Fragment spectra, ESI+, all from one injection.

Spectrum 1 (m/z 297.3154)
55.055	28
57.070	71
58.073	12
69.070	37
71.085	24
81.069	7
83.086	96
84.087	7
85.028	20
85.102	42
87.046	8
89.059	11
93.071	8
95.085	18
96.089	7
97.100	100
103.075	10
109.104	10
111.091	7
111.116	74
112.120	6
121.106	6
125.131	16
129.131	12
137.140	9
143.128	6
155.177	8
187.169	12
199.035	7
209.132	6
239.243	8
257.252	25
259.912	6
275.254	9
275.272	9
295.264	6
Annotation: Ion C20H41O+, likely [M+H]+ of C20H40O; structure open. (p = 0.75). It comes off at 648 s.
Fragment ions: 55.055: C4H7+; 57.070: C4H9+; 69.070: C5H9+; 71.085: C5H11+; 81.069: C6H9+; 83.086: C6H11+; 85.102: C6H13+; 95.085: C7H11+; 97.100: C7H13+; 111.116: C8H15+ loss of C12H26O; 125.131: C9H17+ loss of C11H24O

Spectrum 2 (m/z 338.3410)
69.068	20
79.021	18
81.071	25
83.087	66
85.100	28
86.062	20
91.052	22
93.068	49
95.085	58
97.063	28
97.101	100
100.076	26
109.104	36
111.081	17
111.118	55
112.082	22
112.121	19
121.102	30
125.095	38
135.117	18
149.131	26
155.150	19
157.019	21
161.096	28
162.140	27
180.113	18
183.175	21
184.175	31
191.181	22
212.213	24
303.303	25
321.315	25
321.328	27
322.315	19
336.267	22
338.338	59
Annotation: Neutral losses: NH3 to 321.315, H2O + NH3 to 303.303. Low-mass fragments fit 135.117 C10H15+, 111.118 C8H15+, 111.081 C7H11O+, 97.101 C7H13+, 95.085 C7H11+, 85.100 C6H13+, 81.071 C6H9+. It comes off at 680 s.

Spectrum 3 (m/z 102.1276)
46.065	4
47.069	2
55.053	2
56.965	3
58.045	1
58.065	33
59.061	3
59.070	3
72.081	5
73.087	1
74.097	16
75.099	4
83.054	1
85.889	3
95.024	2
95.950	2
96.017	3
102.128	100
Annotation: [M+H]+ of C6H15N; best candidate, uncertain: Triethylamine, CCN(CC)CC. Class: Organonitrogen compounds. This scan alone may not settle the call. (p = 0.61). It comes off at 669 s.
Fragment ions: 46.065: C2H8N+ loss of C4H8; 55.053: C4H7+ loss of C2H9N; 58.065: C3H8N+ loss of C3H8; 72.081: C4H10N+ loss of C2H6; 74.097: C4H12N+ loss of C2H4; 102.128: precursor
Structure candidates for C6H15N [M+H]+, most likely first: Triethylamine, CCN(CC)CC 61%; other 39%

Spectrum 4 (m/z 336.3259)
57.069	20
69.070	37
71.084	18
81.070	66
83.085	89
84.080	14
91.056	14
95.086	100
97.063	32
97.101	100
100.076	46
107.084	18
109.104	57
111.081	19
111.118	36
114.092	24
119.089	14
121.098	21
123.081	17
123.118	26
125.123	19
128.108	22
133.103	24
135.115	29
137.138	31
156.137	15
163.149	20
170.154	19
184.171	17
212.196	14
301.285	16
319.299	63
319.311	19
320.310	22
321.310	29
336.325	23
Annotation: Ion C22H42NO+, likely [M+H]+ of C22H41NO; structure open. (p = 0.90). It comes off at 671 s.
Fragment ions: 57.069: C4H9+; 69.070: C5H9+; 81.070: C6H9+; 83.085: C6H11+; 84.080: C5H10N+; 95.086: C7H11+; 97.101: C7H13+; 100.076: C5H10NO+; 111.081: C7H11O+; 111.118: C8H15+; 114.092: C6H12NO+; 123.081: C8H11O+; 128.108: C7H14NO+; 163.149: C12H19+ loss of C10H23NO; 170.154: C10H20NO+ loss of C12H22; 184.171: C11H22NO+ loss of C11H20; 319.299: C22H39O+ loss of NH3; 336.325: precursor

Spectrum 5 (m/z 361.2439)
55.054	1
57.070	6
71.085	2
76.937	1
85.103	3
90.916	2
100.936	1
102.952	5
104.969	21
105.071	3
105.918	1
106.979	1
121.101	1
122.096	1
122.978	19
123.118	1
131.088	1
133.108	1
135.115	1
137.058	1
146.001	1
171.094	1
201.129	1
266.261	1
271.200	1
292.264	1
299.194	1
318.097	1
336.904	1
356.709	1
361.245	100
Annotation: Low-mass fragments fit 122.096 C8H12N+, 71.085 C5H11+, 57.070 C4H9+. It comes off at 679 s.

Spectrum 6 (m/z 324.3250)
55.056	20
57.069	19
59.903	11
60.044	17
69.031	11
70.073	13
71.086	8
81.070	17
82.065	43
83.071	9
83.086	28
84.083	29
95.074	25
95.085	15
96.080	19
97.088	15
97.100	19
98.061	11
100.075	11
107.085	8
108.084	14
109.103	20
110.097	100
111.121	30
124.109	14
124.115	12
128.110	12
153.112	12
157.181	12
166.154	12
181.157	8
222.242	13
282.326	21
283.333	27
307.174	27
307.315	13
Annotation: Ranked ion formulas (unconfirmed): C21H42NO+ (48% of fragment height). The first would be C21H41NO as [M+H]+. Under C21H42NO+: fragments: 110.097 C7H12N+, 107.085 C8H11+, 100.075 C5H10NO+, 98.061 C5H8NO+, 96.080 C6H10N+, 95.085 C7H11+, 83.086 C6H11+, 82.065 C5H8N+, 81.070 C6H9+, 71.086 C5H11+, 60.044 C2H6NO+. It comes off at 687 s.

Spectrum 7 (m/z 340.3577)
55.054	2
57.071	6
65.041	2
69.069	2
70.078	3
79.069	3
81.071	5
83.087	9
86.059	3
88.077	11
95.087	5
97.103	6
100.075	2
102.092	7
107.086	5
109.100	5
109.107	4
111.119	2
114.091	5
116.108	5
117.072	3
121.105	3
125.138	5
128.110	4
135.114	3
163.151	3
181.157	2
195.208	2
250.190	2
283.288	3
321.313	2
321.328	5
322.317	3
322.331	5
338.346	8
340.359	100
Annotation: The ion is C22H46NO+. This scan alone may not settle the call. It comes off at 710 s.

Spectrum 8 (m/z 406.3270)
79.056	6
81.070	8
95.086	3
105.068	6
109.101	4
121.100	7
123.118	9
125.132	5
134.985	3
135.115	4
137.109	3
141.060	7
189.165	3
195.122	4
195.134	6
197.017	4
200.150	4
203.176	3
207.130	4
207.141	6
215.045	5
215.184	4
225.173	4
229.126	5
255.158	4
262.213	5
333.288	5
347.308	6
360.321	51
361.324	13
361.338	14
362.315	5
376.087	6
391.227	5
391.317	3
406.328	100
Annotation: The ion is C23H45NNaO3+. Another ion of the same compound would help confirm this. It comes off at 673 s.

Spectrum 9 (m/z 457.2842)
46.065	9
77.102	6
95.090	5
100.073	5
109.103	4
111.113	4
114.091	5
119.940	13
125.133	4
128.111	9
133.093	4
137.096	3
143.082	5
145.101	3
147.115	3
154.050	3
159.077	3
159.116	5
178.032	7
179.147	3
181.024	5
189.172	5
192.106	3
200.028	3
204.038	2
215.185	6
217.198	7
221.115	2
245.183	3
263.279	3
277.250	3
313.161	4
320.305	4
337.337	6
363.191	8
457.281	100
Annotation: Low-mass fragments fit 145.101 C11H13+, 125.133 C9H17+, 46.065 C2H8N+. It comes off at 693 s.

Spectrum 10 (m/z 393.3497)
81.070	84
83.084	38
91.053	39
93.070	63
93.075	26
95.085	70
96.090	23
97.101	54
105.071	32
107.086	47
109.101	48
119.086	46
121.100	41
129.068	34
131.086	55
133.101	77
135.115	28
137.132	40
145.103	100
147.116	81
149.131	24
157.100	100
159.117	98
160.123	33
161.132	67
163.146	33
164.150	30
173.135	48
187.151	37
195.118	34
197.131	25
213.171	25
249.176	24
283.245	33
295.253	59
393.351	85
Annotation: Best ion formula, uncertain: C29H45+. (p = 0.77). It comes off at 671 s.
Fragment ions: 81.070: C6H9+; 91.053: C7H7+; 93.070: C7H9+; 95.085: C7H11+; 97.101: C7H13+; 105.071: C8H9+; 107.086: C8H11+; 109.101: C8H13+; 119.086: C9H11+; 131.086: C10H11+; 133.101: C10H13+; 137.132: C10H17+; 147.116: C11H15+; 149.131: C11H17+; 159.117: C12H15+; 161.132: C12H17+; 195.118: C15H15+ loss of C14H30; 393.351: precursor

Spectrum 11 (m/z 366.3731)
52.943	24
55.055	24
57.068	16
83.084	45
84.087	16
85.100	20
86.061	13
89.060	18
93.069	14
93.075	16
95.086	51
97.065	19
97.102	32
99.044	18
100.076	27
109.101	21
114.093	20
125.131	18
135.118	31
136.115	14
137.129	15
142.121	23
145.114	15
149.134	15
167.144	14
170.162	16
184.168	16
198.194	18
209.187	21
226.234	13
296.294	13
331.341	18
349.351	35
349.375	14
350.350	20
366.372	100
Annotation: Probably FA 24:1 amide, C24H47NO, as [M+H]+. It comes off at 712 s.

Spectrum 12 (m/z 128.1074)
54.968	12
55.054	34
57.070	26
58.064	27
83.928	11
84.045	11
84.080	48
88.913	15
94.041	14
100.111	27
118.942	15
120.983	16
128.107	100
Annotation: Best ion formula, uncertain: C7H14NO+. Possibly formed in the source. (p = 0.79). It comes off at 709 s.
Fragment ions: 55.054: C4H7+ loss of C3H7NO; 57.070: C4H9+ loss of C3H5NO; 58.064: C3H8N+ loss of C4H6O; 84.080: C5H10N+ loss of C2H4O; 100.111: C6H14N+ loss of CO; 128.107: precursor

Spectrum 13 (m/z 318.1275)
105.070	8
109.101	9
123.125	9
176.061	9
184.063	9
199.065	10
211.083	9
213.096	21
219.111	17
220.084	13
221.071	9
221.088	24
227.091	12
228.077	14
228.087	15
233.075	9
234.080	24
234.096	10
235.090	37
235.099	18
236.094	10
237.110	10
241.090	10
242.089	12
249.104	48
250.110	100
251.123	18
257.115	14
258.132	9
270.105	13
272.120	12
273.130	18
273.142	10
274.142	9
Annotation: Low-mass fragments fit 109.101 C8H13+, 105.070 C8H9+. It comes off at 666 s.

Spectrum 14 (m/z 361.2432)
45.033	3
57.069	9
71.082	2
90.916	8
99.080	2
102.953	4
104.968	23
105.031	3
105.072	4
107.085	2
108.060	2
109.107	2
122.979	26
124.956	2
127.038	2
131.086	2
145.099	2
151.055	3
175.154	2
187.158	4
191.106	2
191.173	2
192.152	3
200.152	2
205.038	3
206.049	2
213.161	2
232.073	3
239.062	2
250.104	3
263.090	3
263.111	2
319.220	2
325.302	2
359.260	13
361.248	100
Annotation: Low-mass fragments fit 131.086 C10H11+, 107.085 C8H11+, 57.069 C4H9+, 45.033 C2H5O+. It comes off at 654 s.

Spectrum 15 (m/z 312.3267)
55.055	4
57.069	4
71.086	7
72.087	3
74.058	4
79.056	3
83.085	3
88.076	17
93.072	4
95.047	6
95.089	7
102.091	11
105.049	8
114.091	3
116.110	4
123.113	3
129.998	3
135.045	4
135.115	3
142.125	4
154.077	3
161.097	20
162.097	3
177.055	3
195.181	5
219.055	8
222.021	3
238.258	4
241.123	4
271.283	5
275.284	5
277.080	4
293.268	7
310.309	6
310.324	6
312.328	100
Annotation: Best ion formula, uncertain: C20H42NO+. It comes off at 686 s.

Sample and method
Species: Dictyotales
Instrument: UHPLC-ESI-MS qTof
Preparation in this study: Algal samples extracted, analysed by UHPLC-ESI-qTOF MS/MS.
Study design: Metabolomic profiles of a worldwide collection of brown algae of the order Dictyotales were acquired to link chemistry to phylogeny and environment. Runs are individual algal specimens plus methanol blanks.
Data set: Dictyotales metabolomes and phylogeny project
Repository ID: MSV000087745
